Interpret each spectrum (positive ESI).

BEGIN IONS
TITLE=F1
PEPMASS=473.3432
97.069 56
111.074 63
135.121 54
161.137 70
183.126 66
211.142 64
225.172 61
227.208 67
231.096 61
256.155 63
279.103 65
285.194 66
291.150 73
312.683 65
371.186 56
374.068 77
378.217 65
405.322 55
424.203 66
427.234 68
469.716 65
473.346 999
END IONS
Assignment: Tentative composition C24H50NaO7+. Another ion of the same compound would help confirm this. Retention time: 380 s.

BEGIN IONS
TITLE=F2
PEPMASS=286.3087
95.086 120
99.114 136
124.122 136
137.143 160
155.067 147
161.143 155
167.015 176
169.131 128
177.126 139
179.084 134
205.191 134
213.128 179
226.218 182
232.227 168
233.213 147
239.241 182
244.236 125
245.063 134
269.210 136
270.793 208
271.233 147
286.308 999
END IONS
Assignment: Tentative composition C18H40NO+. A better scan would help confirm this. Much of the strong signal is not assigned to this ion. Retention time: 370 s.

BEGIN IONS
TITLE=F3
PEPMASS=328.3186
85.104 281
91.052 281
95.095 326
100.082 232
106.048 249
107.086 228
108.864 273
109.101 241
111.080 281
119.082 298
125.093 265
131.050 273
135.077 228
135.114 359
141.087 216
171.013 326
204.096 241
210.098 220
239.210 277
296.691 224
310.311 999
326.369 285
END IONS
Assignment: Tentative composition C20H42NO2+. Much of the strong signal is not assigned to this ion. Retention time: 371 s.

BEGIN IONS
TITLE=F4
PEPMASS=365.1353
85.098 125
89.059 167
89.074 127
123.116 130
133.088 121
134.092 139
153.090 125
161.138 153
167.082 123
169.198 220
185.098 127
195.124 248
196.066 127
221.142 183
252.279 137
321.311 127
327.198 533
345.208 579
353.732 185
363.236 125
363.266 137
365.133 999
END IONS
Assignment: Tentative composition C20H22NaO5+. Another ion of the same compound would help confirm this. Much of the strong signal is not assigned to this ion. Retention time: 367 s.

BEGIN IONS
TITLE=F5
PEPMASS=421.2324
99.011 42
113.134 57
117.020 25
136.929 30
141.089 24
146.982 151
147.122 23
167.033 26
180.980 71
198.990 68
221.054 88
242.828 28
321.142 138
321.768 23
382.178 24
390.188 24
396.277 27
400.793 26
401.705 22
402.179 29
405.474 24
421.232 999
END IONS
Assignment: [M+Na]+ of C18H39O7P; best candidate, uncertain: Tri(butoxyethyl)phosphate, CCCCOCCOP(=O)(OCCOCCCC)OCCOCCCC. Retention time: 378 s.

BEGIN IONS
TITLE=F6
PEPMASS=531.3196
86.086 101
89.061 147
113.134 95
117.095 128
124.992 160
133.085 247 C6H13O3+
134.087 161
169.198 101
171.098 99
172.124 96
177.112 236 C8H17O4+
178.109 96
231.229 95
257.149 101
259.772 111
283.175 149 C12H27O7+
283.262 167 C18H35O2+
301.261 96
375.114 110
451.360 999 C24H51O7+ loss of SO3
452.365 480
529.353 104
END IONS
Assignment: Tentative composition C24H51O10S+. A better scan would help confirm this. Retention time: 381 s.
Structure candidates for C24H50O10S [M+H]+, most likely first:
CCCCCCCCCCCCOCCOCCOCCOCCOCCOCCOS(=O)(=O)O 0.32
other 0.68

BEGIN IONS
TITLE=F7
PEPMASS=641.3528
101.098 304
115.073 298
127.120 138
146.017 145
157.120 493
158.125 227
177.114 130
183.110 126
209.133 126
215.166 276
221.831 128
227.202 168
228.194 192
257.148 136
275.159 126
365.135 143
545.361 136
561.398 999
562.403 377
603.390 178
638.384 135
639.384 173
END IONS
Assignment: Neutral losses: SO3 to 561.398. Retention time: 385 s.

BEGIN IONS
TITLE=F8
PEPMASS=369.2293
81.067 66
85.104 114
89.060 66 C4H9O2+
106.047 78
107.069 999 C4H11O3+
108.074 92
113.136 81
124.990 78 C2H5O4S+
155.107 66 C9H15O2+
187.025 157
207.034 59
213.050 60
234.121 63
237.222 66 C16H29O+
275.158 77
289.275 211 C17H37O3+ loss of SO3
290.277 171
292.300 61
320.698 75
325.131 59
353.263 77
367.276 102
END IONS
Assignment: Tentative composition C17H37O6S+. Retention time: 386 s.
Structure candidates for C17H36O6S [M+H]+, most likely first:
2-(2-tridecoxyethoxy)ethyl hydrogen sulfate, CCCCCCCCCCCCCOCCOCCOS(=O)(=O)O 0.38
2-(2-tridecan-2-yloxyethoxy)ethyl hydrogen sulfate, CCCCCCCCCCCC(C)OCCOCCOS(=O)(=O)O 0.12
other 0.50

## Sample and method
Sample origin: Homo sapiens
Instrument: maXis
Extract: ethanol-water (1:1)
Clinical group: healthy
Material: skin swab, pinky finger
Method: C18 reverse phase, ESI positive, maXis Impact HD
Data set: Forensic study, swabs of hands and objects, 80 volunteers.
Tags: Forensic, Objects, Human habitat, Hands, Skin, Swab
MassIVE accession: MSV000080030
